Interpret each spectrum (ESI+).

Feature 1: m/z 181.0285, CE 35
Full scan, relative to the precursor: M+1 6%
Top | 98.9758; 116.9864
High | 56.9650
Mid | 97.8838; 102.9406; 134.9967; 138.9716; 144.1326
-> Reads as inorganic or metal-containing ion. Confidence 0.80. Retention 0.9 min.

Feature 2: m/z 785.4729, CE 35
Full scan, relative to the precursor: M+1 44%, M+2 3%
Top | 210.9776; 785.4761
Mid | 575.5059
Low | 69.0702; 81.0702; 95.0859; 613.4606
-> Tentative composition C40H75KO10P+. Retention 1.0 min.
Assigned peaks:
  785.4761 = C40H75KO10P+ (precursor)
  575.5059 = C37H67O4+
  210.9776 = C3H9KO6P+

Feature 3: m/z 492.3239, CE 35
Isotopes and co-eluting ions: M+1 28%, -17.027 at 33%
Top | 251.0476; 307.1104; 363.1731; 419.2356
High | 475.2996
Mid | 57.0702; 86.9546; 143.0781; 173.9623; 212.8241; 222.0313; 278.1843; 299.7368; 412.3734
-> [M+NH4]+ of C28H43O4P; best candidate, uncertain: bis(2,4-ditert-butylphenyl) hydrogen phosphate, CC(C)(C)c1ccc(OP(=O)(O)Oc2ccc(C(C)(C)C)cc2C(C)(C)C)c(C(C)(C)C)c1. Class: Organic phosphoric acids and derivatives. Confidence 0.63. Retention 1.0 min.
Candidates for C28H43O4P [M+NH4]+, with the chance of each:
  bis(2,4-ditert-butylphenyl) hydrogen phosphate, CC(C)(C)c1ccc(OP(=O)(O)Oc2ccc(C(C)(C)C)cc2C(C)(C)C)c(C(C)(C)C)c1: 0.63
  bis(2,6-ditert-butylphenyl) hydrogen phosphate, CC(C)(C)c1cccc(C(C)(C)C)c1OP(=O)(O)Oc1c(C(C)(C)C)cccc1C(C)(C)C: 0.04
  bis(3,5-ditert-butylphenyl) hydrogen phosphate, CC(C)(C)c1cc(OP(=O)(O)Oc2cc(C(C)(C)C)cc(C(C)(C)C)c2)cc(C(C)(C)C)c1: 0.03
  something else: 0.30
Assigned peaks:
  475.2996 = C28H44O4P+ (NH3 lost)
  419.2356 = C24H36O4P+ (C4H11N lost)
  363.1731 = C20H28O4P+
  307.1104 = C16H20O4P+
  251.0476 = C12H12O4P+
  57.0702 = C4H9+

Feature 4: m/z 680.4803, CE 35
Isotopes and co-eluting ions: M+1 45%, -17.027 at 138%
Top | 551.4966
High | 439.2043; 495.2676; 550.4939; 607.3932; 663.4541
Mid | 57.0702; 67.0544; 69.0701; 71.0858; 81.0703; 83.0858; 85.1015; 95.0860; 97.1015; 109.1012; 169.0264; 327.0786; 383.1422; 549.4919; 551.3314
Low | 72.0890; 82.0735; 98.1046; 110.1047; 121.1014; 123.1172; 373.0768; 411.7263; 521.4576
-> Tentative composition C42H67NO4P+. A better scan would help confirm this. Confidence 0.85. Retention 0.9 min.
Assigned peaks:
  663.4541 = C42H64O4P+ (NH3 lost)
  607.3932 = C38H56O4P+ (C4H11N lost)
  551.3314 = C34H48O4P+
  495.2676 = C30H40O4P+
  439.2043 = C26H32O4P+
  383.1422 = C22H24O4P+
  327.0786 = C18H16O4P+
  109.1012 = C8H13+
  97.1015 = C7H13+
  95.0860 = C7H11+
  85.1015 = C6H13+
  83.0858 = C6H11+
  81.0703 = C6H9+
  71.0858 = C5H11+
  69.0701 = C5H9+
  67.0544 = C5H7+
  57.0702 = C4H9+

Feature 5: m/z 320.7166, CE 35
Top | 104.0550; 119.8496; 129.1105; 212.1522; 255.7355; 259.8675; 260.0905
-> Reads as inorganic or metal-containing ion. A better scan would help confirm this. Confidence 0.78. The spectrum may be mixed. Retention 0.9 min.

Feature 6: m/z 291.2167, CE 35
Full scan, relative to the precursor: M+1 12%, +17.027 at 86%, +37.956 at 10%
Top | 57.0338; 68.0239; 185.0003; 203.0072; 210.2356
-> Tentative composition C15H31O5+. Much of the strong signal is not assigned to this ion. Retention 0.9 min.

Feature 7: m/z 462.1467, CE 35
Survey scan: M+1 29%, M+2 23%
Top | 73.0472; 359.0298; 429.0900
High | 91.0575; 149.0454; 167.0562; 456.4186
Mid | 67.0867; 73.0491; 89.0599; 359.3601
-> Reads as siloxane background ion. Confidence 0.95. Retention 0.9 min.

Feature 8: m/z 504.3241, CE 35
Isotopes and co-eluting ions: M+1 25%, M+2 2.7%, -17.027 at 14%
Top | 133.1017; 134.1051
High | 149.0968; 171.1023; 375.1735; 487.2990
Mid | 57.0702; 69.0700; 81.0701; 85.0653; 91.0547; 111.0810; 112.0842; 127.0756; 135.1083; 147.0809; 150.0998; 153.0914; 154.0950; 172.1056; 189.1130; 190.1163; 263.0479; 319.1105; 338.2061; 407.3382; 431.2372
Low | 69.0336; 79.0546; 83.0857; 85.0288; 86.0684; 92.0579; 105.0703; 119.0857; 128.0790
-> [M+NH4]+ of C29H40O6; best candidate, uncertain: CCCc1ccc(C2OC(C(O)CO)C3OC(c4ccc(CCC)cc4)OC(CCC)C3O2)cc1. What was isolated is the M+2 isotope of that ion. Confidence 0.64. Retention 1.0 min.

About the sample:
Sample origin: Vibrio cholerae
Acquired on: Thermo Fusion Orbitrap
Material: bacterial cells
Method: hilic pos
Strain: N16961 background
Sample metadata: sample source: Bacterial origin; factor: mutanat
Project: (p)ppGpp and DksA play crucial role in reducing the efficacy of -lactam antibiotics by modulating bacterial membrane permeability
